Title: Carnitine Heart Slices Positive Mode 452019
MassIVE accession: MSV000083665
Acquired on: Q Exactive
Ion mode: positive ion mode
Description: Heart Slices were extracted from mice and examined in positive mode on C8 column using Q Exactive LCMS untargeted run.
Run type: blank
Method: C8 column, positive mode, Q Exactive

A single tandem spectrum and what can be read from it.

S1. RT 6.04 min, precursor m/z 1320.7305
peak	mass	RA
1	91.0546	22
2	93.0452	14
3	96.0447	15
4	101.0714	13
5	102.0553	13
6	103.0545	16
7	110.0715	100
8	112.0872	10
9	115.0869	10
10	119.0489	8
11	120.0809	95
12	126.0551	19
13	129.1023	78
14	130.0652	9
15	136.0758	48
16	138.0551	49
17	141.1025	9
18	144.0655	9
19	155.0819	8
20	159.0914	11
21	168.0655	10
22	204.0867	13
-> By mass alone: 159.0914 C10H11N2+, 155.0819 C7H11N2O2+, 144.0655 C6H10NO3+, 141.1025 C7H13N2O+, 138.0551 C7H8NO2+, 136.0758 C8H10NO+, 130.0652 C9H8N+, 129.1023 C6H13N2O+, 126.0551 C6H8NO2+, 120.0809 C8H10N+, 115.0869 C5H11N2O+, 112.0872 C5H10N3+, 110.0715 C5H8N3+, 103.0545 C8H7+, 102.0553 C4H8NO2+, 101.0714 C4H9N2O+, 96.0447 C5H6NO+, 93.0452 C5H5N2+, 91.0546 C7H7+. Commonly read as 136.0758 (tyrosine immonium), 120.0809 (phenylalanine immonium), 110.0715 (histidine immonium), though other structures fit. No formula scored well. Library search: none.
